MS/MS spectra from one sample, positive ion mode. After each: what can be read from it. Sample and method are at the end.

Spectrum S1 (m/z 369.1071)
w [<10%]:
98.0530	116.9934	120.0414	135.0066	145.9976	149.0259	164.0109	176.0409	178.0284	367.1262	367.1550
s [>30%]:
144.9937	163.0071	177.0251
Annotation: Candidate ion formulas, none certain: C17H16F3N2O4+ (score 0.17, explains 85%). tR 162 s.

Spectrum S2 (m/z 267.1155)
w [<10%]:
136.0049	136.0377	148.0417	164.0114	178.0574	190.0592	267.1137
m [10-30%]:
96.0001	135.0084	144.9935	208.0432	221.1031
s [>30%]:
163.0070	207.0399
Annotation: Reads as calcium adduct ion (CaC10H19N4O2+). tR 103 s.

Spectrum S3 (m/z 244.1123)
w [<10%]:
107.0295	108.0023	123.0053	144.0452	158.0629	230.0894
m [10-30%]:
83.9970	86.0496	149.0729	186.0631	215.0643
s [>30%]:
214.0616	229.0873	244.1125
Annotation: Candidate ion formulas, none certain: C11H19NO3P+ (score 0.10, explains 48%). tR 129 s.

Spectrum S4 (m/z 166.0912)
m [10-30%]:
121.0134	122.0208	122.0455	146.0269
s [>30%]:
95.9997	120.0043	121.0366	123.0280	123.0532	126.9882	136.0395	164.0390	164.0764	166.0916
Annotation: Reads as calcium adduct ion (CaC8H16N+). tR 144 s.

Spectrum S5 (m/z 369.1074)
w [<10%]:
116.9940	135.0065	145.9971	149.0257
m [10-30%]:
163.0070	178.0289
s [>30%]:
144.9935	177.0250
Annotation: Candidate ion formulas, none certain: C17H16F3N2O4+ (score 0.27, explains 95%). tR 122 s.

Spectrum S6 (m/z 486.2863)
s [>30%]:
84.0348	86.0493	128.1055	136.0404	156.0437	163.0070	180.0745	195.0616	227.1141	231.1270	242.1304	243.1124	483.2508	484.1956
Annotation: No confident match or formula. tR 193 s.

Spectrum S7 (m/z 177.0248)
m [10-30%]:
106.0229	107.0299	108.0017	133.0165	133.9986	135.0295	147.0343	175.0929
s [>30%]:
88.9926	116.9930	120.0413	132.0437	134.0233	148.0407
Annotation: Reads as calcium adduct ion (CaC5H12NOCl+). tR 158 s.

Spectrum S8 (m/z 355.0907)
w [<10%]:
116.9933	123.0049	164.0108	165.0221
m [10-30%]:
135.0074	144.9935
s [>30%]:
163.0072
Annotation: Candidate ion formulas, none certain: C16H14F3N2O4+ (score 0.30, explains 96%). tR 84 s.

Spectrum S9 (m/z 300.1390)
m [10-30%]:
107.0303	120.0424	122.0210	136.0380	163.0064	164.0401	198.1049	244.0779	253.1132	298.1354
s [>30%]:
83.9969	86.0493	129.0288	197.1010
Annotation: Unassigned. tR 99 s.

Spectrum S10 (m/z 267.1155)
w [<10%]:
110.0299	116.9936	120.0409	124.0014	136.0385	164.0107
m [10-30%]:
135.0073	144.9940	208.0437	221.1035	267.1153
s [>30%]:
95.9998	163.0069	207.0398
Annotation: Reads as calcium adduct ion (CaC10H19N4O2+). tR 99 s.

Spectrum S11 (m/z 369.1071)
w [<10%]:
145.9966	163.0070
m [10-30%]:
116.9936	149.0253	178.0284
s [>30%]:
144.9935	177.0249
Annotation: Candidate ion formulas, none certain: C17H16F3N2O4+ (score 0.28, explains 97%). tR 127 s.

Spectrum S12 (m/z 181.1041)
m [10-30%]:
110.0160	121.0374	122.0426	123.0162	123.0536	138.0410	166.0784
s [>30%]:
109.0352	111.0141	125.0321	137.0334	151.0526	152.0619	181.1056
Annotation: Not annotated. tR 202 s.

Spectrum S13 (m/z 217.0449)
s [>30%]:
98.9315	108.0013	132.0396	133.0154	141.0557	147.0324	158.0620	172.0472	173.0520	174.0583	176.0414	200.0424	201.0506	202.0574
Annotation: Reads as inorganic or metal-containing ion. A better scan would help confirm this. tR 132 s.

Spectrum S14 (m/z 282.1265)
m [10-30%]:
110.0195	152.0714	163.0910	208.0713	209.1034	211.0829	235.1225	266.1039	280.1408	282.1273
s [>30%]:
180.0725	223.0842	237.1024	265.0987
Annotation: Mass differences fit NH3 to 265.0987. Low-mass fragments fit 152.0714 C8H10NO2+. tR 136 s.

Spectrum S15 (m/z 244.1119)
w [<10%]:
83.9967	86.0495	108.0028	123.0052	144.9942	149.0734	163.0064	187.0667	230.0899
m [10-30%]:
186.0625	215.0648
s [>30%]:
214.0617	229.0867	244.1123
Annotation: Candidate ion formulas, none certain: C11H19NO3P+ (score 0.10, explains 47%). tR 127 s.

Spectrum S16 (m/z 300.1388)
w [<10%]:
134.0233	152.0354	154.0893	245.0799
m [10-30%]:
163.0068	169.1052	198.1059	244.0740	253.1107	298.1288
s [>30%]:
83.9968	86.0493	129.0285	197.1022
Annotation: Mass differences fit C4H8 to 244.0740. tR 98 s.

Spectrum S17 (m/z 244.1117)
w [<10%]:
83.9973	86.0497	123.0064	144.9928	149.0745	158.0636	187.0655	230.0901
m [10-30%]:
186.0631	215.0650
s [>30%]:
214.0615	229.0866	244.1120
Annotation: Candidate ion formulas, none certain: C11H19NO3P+ (score 0.15, explains 46%). tR 125 s.

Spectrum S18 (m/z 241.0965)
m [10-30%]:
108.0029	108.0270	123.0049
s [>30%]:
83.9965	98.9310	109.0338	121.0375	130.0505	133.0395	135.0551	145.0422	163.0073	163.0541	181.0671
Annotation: Unassigned. tR 105 s.

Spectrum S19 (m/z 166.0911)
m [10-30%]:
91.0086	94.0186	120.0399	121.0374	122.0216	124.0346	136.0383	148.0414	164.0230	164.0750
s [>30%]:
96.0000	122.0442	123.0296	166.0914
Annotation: Reads as calcium adduct ion (CaC8H16N+). tR 140 s.

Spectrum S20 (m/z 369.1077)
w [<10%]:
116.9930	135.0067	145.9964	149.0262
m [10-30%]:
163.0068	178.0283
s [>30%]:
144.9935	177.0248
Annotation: Candidate ion formulas, none certain: C17H16F3N2O4+ (score 0.16, explains 95%). tR 124 s.

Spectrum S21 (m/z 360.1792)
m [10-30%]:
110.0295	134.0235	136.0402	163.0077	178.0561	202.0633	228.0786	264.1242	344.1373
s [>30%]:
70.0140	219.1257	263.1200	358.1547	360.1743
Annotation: Reads as calcium adduct ion (CaC12H31N3O5Na+). tR 157 s.

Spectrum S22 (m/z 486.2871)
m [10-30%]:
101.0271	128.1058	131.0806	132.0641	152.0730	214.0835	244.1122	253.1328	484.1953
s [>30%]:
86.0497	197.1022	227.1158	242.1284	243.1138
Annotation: Low-mass fragments fit 131.0806 C5H11N2O2+. tR 194 s.

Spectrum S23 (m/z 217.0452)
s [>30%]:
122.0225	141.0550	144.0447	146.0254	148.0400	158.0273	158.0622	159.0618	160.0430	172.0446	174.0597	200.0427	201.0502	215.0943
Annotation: Reads as inorganic or metal-containing ion. A better scan would help confirm this. tR 134 s.

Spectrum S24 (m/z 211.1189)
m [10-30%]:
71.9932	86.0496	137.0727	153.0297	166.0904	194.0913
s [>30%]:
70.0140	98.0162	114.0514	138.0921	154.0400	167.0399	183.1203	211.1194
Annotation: Mass differences fit NH3 to 194.0913. Low-mass fragments fit 138.0921 C8H12NO+. tR 164 s.

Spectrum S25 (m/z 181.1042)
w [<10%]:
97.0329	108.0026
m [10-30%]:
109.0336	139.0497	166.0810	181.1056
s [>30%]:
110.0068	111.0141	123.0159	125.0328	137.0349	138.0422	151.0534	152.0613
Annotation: Unassigned. tR 196 s.

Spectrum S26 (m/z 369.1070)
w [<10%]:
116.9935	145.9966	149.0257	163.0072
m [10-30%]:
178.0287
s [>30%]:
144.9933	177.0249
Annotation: Candidate ion formulas, none certain: C17H16F3N2O4+ (score 0.28, explains 100%). tR 125 s.

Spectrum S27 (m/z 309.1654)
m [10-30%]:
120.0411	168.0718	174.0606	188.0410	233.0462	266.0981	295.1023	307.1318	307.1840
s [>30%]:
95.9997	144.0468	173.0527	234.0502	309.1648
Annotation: Reads as calcium adduct ion (CaC10H29N4O2S+). tR 184 s.

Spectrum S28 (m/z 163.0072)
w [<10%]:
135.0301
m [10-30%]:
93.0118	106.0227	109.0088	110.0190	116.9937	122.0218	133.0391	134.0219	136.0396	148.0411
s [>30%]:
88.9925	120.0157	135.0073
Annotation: Reads as metal adduct ion. tR 82 s.

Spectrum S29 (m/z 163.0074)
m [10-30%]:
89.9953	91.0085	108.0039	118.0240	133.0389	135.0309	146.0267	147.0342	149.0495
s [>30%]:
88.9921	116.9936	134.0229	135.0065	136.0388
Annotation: Reads as calcium adduct ion (CaC2H8N4Cl+). tR 85 s.

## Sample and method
Organism: Pseudomonas fluorescens
MS platform: impact HD
Material: ground coffee culture extract
Time: day 0
Extract: 50% methanol in water
Data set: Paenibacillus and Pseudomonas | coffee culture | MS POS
